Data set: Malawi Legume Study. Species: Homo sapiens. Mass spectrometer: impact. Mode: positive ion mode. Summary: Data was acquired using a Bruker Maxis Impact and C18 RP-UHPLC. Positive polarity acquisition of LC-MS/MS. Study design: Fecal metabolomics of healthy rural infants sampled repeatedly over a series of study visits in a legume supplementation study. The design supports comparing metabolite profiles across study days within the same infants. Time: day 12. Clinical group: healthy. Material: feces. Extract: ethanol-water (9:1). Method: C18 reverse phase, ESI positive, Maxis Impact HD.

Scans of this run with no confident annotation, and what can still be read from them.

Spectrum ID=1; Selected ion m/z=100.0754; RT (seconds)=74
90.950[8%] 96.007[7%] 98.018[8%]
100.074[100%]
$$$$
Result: Ion formula probably C5H10NO+.

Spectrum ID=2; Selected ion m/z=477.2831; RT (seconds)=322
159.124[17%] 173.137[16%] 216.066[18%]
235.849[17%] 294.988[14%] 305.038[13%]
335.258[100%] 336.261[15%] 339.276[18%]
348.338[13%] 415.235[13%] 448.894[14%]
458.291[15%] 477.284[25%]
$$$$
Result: No annotation.

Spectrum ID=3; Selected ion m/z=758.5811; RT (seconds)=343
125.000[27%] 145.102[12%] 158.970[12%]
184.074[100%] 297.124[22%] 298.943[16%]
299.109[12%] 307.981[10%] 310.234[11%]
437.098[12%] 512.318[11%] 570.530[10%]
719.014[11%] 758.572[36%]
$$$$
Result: Ion formula probably C41H81N3O7P+.

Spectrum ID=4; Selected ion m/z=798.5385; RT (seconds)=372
221.968[5%] 266.284[8%][C18H36N+] 308.288[5%]
326.306[14%][C20H40NO2+] 327.313[8%] 520.505[14%][C34H66NO2+]
521.151[5%] 521.521[5%] 536.481[6%][C37H62NO+]
538.438[9%] 538.521[100%][C34H68NO3+] 539.523[45%]
540.515[8%] 795.557[6%]
$$$$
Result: Likely the lipid SHexCer 34:0;O3 (C40H79NO12S, [M+H]+).

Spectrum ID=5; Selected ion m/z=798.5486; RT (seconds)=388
264.271[5%] 294.279[4%][C19H36NO+] 308.305[4%]
326.303[10%][C20H40NO2+] 520.501[8%] 521.526[8%][C35H69O2+]
522.502[4%][C37H64N+] 536.495[6%] 538.521[100%][C34H68NO3+]
539.524[53%] 540.524[9%] 754.083[4%]
796.587[4%] 798.560[5%]
$$$$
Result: Likely the lipid PI-Cer 34:0;O3 (C40H80NO12P, [M+H]+).

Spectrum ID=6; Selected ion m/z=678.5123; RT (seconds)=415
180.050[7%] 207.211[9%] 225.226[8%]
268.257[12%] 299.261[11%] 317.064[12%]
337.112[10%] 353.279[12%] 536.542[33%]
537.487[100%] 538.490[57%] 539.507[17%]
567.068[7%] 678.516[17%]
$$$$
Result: No annotation.
